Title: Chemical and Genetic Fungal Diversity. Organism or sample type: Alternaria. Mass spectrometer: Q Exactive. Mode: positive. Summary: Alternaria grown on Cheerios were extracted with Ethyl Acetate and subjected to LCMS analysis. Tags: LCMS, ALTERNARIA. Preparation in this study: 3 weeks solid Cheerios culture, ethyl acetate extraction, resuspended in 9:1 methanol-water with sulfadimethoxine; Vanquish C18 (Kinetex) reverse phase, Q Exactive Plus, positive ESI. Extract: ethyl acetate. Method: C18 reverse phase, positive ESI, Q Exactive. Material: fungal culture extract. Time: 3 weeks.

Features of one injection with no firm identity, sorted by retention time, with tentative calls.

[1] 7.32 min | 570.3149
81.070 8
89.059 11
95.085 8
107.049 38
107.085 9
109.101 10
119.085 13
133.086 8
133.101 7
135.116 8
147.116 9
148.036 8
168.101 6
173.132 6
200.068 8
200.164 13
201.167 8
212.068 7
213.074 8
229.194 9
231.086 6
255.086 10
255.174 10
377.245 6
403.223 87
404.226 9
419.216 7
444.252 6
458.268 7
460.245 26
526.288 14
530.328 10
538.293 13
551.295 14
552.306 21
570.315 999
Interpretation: Losses from the precursor: H2O to 552.306. Formula candidates: C27H50NNaO8P+ (86% of fragment height); C31H44N3O7+ (82% of fragment height). Top candidate: [M+Na]+ of C27H50NO8P. Assuming C27H50NNaO8P+: main product ions: 552.306 C27H48NNaO7P+, 526.288 C25H46NNaO7P+, 460.245 C22H39NO7P+, 419.216 C18H37NaO7P+, 255.174 C18H23O+, 229.194 C17H25+, 213.074 C10H13O5+, 200.164 C11H22NO2+, 173.132 C13H17+, 168.101 C9H14NO2+, 148.036 C6H7NNaO2+, 135.116 C10H15+, 119.085 C9H11+, 109.101 C8H13+, 107.085 C8H11+, 107.049 C7H7O+, 95.085 C7H11+, 81.070 C6H9+. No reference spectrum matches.

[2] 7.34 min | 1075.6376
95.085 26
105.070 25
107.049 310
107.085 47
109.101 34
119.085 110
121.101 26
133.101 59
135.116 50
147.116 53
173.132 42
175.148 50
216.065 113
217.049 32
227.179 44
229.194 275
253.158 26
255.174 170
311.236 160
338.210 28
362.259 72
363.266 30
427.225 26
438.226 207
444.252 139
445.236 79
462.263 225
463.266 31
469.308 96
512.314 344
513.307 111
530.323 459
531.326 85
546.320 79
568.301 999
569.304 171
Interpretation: By mass alone: 119.085 C9H11+, 107.049 C7H7O+. Formula: undetermined. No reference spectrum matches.

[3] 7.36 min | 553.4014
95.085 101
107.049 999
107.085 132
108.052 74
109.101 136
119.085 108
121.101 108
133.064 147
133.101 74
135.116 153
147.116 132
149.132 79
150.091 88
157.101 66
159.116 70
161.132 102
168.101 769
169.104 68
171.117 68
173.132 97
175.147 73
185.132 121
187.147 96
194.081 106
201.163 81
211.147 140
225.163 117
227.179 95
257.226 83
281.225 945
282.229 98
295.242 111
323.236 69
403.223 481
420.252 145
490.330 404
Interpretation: By mass alone: 173.132 C13H17+, 171.117 C13H15+, 161.132 C12H17+, 159.116 C12H15+, 157.101 C12H13+, 150.091 C9H12NO+, 149.132 C11H17+, 135.116 C10H15+, 119.085 C9H11+, 109.101 C8H13+, 107.085 C8H11+, 107.049 C7H7O+, 95.085 C7H11+. Formula candidates: C31H57N2O4S+ (82% of fragment height). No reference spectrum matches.

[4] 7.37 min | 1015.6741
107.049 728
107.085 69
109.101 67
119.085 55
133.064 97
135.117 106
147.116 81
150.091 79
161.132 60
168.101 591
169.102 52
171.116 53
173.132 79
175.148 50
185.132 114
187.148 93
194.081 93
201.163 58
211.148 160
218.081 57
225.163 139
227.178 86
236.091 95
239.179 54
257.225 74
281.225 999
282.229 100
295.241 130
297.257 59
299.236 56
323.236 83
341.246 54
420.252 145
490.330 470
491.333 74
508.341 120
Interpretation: By mass alone: 173.132 C13H17+, 171.116 C13H15+, 161.132 C12H17+, 150.091 C9H12NO+, 135.117 C10H15+, 119.085 C9H11+, 109.101 C8H13+, 107.085 C8H11+, 107.049 C7H7O+. Formula: undetermined. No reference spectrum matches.

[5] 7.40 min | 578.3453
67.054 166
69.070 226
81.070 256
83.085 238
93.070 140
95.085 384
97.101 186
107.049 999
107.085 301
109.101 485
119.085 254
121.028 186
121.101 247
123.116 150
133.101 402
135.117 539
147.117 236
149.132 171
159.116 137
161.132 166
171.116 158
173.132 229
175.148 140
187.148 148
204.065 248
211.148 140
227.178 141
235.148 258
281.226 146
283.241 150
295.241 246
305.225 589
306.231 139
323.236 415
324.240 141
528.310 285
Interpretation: Formula candidates: C35H48NO6+ (100% of fragment height). Assuming C35H48NO6+: assigned ions: 528.310 C34H42NO4+, 323.236 C23H31O+, 305.225 C23H29+, 295.241 C22H31+, 283.241 C21H31+, 281.226 C21H29+, 235.148 C18H19+, 227.178 C17H23+, 211.148 C16H19+, 204.065 C11H10NO3+, 187.148 C14H19+, 175.148 C13H19+, 173.132 C13H17+, 171.116 C13H15+, 161.132 C12H17+, 159.116 C12H15+, 149.132 C11H17+, 135.117 C10H15+, 123.116 C9H15+, 121.028 C7H5O2+, 119.085 C9H11+, 109.101 C8H13+, 107.085 C8H11+, 107.049 C7H7O+, 97.101 C7H13+, 95.085 C7H11+, 93.070 C7H9+, 83.085 C6H11+, 81.070 C6H9+, 69.070 C5H9+, 67.054 C5H7+. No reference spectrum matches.

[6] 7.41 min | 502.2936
81.070 89 C6H9+
95.085 111 C7H11+
107.049 999 C7H7O+
107.085 103 C8H11+
109.101 374 C8H13+
119.085 164 C9H11+
121.101 80
123.116 70 C9H15+
133.101 98
145.101 85 C11H13+
147.116 170
157.101 69 C12H13+
159.116 86 C12H15+
161.132 77 C12H17+
168.101 149 C9H14NO2+
171.116 86 C13H15+
173.132 384 C13H17+
175.148 118 C13H19+
185.132 84 C14H17+
187.148 112 C14H19+
197.132 77 C15H17+
199.148 70 C15H19+
215.143 107 C15H19O+
227.179 95 C17H23+
229.194 118 C17H25+
255.174 104 C18H23O+
255.210 407 C19H27+
269.226 126 C20H29+
293.225 151 C22H29+
297.220 82 C21H29O+
378.243 110 C25H32NO2+
396.252 162 C25H34NO3+
402.205 92 C26H28NO3+
420.215 90 C26H30NO4+ (C6H10 lost)
484.281 165
502.294 261 C32H40NO4+ precursor
Interpretation: C32H40NO4+; most likely C32H39NO4 as [M+H]+. No structure assigned. Confidence 0.84.

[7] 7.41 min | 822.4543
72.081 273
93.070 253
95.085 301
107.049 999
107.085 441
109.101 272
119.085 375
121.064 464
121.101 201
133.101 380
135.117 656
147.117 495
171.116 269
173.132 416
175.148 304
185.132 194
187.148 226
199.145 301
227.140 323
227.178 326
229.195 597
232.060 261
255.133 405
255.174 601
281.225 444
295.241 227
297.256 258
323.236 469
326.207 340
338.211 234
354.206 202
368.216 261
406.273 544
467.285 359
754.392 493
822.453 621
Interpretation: Losses from the precursor: C5H8 to 754.392. By mass alone: 173.132 C13H17+, 171.116 C13H15+, 135.117 C10H15+, 121.064 C8H9O+, 119.085 C9H11+, 109.101 C8H13+, 107.085 C8H11+, 107.049 C7H7O+, 95.085 C7H11+, 93.070 C7H9+, 72.081 C4H10N+. Formula: undetermined. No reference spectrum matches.

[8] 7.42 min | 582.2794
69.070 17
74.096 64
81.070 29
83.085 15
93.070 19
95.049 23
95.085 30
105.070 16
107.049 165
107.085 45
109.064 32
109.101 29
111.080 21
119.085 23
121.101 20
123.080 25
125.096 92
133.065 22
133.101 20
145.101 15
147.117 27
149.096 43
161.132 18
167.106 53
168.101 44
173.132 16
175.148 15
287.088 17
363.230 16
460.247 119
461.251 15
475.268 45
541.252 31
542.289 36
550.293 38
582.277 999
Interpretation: By mass alone: 173.132 C13H17+, 161.132 C12H17+, 149.096 C10H13O+, 145.101 C11H13+, 125.096 C8H13O+, 123.080 C8H11O+, 119.085 C9H11+, 111.080 C7H11O+, 109.101 C8H13+, 109.064 C7H9O+, 107.085 C8H11+, 107.049 C7H7O+, 105.070 C8H9+, 95.085 C7H11+, 95.049 C6H7O+, 93.070 C7H9+, 83.085 C6H11+, 81.070 C6H9+, 74.096 C4H12N+, 69.070 C5H9+. Formula candidates: C31H40N3O8+ (91% of fragment height). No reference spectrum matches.
